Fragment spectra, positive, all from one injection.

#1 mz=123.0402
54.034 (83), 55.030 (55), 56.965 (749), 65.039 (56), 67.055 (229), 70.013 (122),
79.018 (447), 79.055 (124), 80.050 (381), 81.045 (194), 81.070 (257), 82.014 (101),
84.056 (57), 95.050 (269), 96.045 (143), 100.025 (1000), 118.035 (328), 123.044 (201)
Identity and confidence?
Probably not a sample metabolite as such: magnesium adduct ion, MgC4H7N2O+. This scan alone may not settle the call. Estimated probability 0.90. Eluted at 4.3 min.

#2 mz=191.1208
55.055 (252) [C4H7+ loss of C4H12N2OS], 56.965 (87), 61.011 (236) [C2H5S+ loss of C6H14N2O], 65.006 (145) [CH5OS+ loss of C7H14N2], 70.066 (131) [C4H8N+ loss of C4H11NOS], 72.938 (67),
80.946 (86), 82.066 (234) [C5H8N+ loss of C3H11NOS], 87.027 (219) [C4H7S+ loss of C4H12N2O], 98.061 (114) [C5H8NO+ loss of C3H11NS], 101.042 (275) [C5H9S+ loss of C3H10N2O], 129.037 (81),
140.030 (83), 146.063 (1000) [C6H12NOS+ loss of C2H7N], 151.024 (85), 167.977 (91), 168.025 (109), 169.034 (93)
Annotation?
Best ion formula, uncertain: C8H19N2OS+. Estimated probability 0.60. Eluted at 4.3 min.
Ranked candidates for C8H18N2OS [M+H]+: prothiocarb, CCSC(=O)NCCCN(C)C (0.14); other (0.86)

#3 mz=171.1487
55.055 (279) [C4H7+ loss of C5H12N2O], 56.965 (167), 68.953 (110), 72.045 (1000) [C3H6NO+ loss of C6H13N], 78.997 (99), 83.086 (214) [C6H11+ loss of C3H8N2O],
88.953 (394), 89.071 (459) [C3H9N2O+ loss of C6H10], 97.008 (394), 106.963 (63), 119.018 (102), 120.024 (96),
120.032 (50), 128.023 (146), 130.008 (97), 130.017 (100), 148.018 (164), 171.149 (849) [C9H19N2O+ (precursor)]
What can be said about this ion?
[M+H]+ of C9H18N2O; a weak lead is 3-Cyclohexyl-1,1-dimethylurea, CN(C)C(=O)NC1CCCCC1 or something close to it. Estimated probability 0.50. Eluted at 4.3 min.
Ranked candidates for C9H18N2O [M+H]+: 3-Cyclohexyl-1,1-dimethylurea, CN(C)C(=O)NC1CCCCC1 (0.24); other (0.76)

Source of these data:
Sample origin: Arabidopsis thaliana
Instrument: Q Exactive
Run details: treatment: wounding; material: leaves; genotype: sulfotransferase 2a mutant; time: 0 h after wounding; extract: methanol-water (1:1); method: C18 reverse phase, positive ESI, Q Exactive; setting: far-red enriched light
Dataset: Athaliana WT mutant 0-6h positive mode
